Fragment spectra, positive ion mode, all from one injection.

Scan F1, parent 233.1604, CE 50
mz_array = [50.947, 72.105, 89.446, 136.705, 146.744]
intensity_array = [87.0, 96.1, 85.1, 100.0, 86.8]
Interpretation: Ion formula C9H21N4O3+; adduct and structure open. A better scan would help confirm this. Much of the strong signal is not assigned to this ion. The spectrum may be mixed. Observed at 11.1 min.

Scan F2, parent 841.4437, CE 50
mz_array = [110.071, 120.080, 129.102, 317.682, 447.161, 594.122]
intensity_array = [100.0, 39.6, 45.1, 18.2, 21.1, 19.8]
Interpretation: Fragments with one fitting formula: 129.102 C6H13N2O+, 120.080 C8H10N+, 110.071 C5H8N3+. Often a marker: 120.080 (phenylalanine immonium), 110.071 (histidine immonium); isomers are possible. No formula scored well. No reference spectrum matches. The spectrum may be mixed. Observed at 11.1 min.

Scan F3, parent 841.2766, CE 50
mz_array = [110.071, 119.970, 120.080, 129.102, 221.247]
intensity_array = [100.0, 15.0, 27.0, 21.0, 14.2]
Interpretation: Fragments with one fitting formula: 129.102 C6H13N2O+, 120.080 C8H10N+, 110.071 C5H8N3+. Often a marker: 120.080 (phenylalanine immonium), 110.071 (histidine immonium); isomers are possible. No formula scored well. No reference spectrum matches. The spectrum may be mixed. Observed at 11.2 min.

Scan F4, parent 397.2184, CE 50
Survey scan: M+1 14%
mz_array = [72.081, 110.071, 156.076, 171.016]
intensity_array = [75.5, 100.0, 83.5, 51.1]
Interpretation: Likely formula C17H28N6O5 ([M+H]+, ion C17H29N6O5+). Observed at 11.3 min.
Ranked candidates for C17H28N6O5 [M+H]+: CC(NC(=O)C(C)NC(=O)C(N)C(C)C)C(=O)NC(Cc1cnc[nH]1)C(=O)O (in silico) 0.10; CC(N)C(=O)NC(C)C(=O)NC(C(=O)NC(Cc1cnc[nH]1)C(=O)O)C(C)C (in silico) 0.03; not listed 0.87
Peak assignments: 72.081 C4H10N+; 110.071 C5H8N3+; 156.076 C6H10N3O2+; 171.016 C6H5NO5+•

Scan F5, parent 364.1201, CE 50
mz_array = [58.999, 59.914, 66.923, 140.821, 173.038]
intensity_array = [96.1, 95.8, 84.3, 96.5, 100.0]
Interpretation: Ion formula C10H26N3O7S2+; adduct and structure open. This ion alone may not settle the call. Much of the strong signal is not assigned to this ion. The spectrum may be mixed. Observed at 11.3 min.

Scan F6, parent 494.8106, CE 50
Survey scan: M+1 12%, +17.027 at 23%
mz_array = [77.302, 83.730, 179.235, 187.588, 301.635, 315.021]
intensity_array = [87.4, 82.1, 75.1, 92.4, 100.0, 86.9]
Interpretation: Likely inorganic or metal-containing ion. A better scan would help confirm this. Observed at 11.3 min.

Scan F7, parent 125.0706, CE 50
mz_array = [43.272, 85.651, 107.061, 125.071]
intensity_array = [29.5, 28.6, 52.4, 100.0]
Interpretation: Ion formula C6H9N2O+; adduct and structure open. A better scan would help confirm this. Observed at 11.4 min.

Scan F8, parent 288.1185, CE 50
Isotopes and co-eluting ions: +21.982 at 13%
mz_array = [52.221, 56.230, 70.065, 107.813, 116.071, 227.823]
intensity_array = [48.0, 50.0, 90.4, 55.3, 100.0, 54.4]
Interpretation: Best ion formula, uncertain: C11H18N3O6+. Much of the strong signal is not assigned to this ion. Observed at 11.5 min.

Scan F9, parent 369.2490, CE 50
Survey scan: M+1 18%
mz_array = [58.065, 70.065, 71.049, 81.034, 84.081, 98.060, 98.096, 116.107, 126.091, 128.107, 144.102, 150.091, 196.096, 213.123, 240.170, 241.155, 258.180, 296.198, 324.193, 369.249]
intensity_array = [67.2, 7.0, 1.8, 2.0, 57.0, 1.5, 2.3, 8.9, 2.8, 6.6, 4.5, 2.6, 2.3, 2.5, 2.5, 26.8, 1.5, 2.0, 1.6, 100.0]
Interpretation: Best ion formula, uncertain: C18H33N4O4+. Observed at 11.7 min.
Peak assignments: 58.065 C3H8N+; 70.065 C4H8N+; 84.081 C5H10N+; 116.107 C6H14NO+; 126.091 C7H12NO+; 128.107 C7H14NO+; 144.102 C7H14NO2+; 241.155 C12H21N2O3+; 369.249 C18H33N4O4+ (precursor)

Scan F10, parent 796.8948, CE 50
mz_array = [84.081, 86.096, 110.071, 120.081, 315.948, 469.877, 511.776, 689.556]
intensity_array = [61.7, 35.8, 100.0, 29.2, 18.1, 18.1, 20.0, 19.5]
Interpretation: Fragments with one fitting formula: 120.081 C8H10N+, 110.071 C5H8N3+, 86.096 C5H12N+, 84.081 C5H10N+. Often a marker: 120.081 (phenylalanine immonium), 110.071 (histidine immonium), 86.096 (leucine or isoleucine immonium); isomers are possible. No formula scored well. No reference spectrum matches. The spectrum may be mixed. Observed at 11.7 min.

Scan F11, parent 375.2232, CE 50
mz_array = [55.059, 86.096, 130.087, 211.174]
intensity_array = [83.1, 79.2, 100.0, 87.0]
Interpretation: Best ion formula, uncertain: C16H31N4O6+. The spectrum may be mixed. Observed at 11.7 min.
Peak assignments: 86.096 C5H12N+; 130.087 C6H12NO2+

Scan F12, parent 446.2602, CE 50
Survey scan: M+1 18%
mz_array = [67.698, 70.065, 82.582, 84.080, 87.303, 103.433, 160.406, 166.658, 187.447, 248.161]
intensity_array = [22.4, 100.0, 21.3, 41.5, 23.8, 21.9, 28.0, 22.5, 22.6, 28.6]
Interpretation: Best ion formula, uncertain: C19H36N5O7+. Observed at 11.8 min.
Peak assignments: 70.065 C4H8N+; 84.080 C5H10N+; 248.161 C10H22N3O4+

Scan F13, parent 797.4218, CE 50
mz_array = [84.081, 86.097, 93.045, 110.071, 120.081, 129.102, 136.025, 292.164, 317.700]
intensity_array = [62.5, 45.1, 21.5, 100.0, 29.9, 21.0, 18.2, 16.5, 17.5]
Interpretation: Fragments with one fitting formula: 129.102 C6H13N2O+, 120.081 C8H10N+, 110.071 C5H8N3+, 93.045 C5H5N2+, 86.097 C5H12N+, 84.081 C5H10N+. Often a marker: 120.081 (phenylalanine immonium), 110.071 (histidine immonium), 86.097 (leucine or isoleucine immonium); isomers are possible. No formula scored well. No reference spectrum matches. The spectrum may be mixed. Observed at 11.8 min.

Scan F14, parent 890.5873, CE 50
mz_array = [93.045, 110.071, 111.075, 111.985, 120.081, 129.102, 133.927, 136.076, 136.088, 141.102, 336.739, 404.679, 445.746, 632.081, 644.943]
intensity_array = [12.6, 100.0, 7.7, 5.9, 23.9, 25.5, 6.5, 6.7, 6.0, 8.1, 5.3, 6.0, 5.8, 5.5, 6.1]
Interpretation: Fragments with one fitting formula: 141.102 C7H13N2O+, 136.076 C8H10NO+, 129.102 C6H13N2O+, 120.081 C8H10N+, 110.071 C5H8N3+, 93.045 C5H5N2+. Often a marker: 120.081 (phenylalanine immonium), 110.071 (histidine immonium); isomers are possible. No formula scored well. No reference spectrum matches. The spectrum may be mixed. Observed at 11.9 min.

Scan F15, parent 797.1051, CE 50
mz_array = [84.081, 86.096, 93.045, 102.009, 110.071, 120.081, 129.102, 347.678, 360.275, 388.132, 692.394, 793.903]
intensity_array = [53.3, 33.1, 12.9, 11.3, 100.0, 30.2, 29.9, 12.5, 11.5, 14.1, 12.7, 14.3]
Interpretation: Fragments with one fitting formula: 129.102 C6H13N2O+, 120.081 C8H10N+, 110.071 C5H8N3+, 93.045 C5H5N2+, 86.096 C5H12N+, 84.081 C5H10N+. Often a marker: 120.081 (phenylalanine immonium), 110.071 (histidine immonium), 86.096 (leucine or isoleucine immonium); isomers are possible. No formula scored well. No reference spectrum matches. The spectrum may be mixed. Observed at 12.1 min.

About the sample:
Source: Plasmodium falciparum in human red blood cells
Acquired on: Thermo Orbitrap Exploris 240
Sample: material: red blood cells; strain: PfD7-GFP; time: 8 h; dose: 41 µM; health: infected; chromatography: HILIC; Atlantis Premier BEH Z-HILIC (100 x 2.1mm, 1.7um)
Project: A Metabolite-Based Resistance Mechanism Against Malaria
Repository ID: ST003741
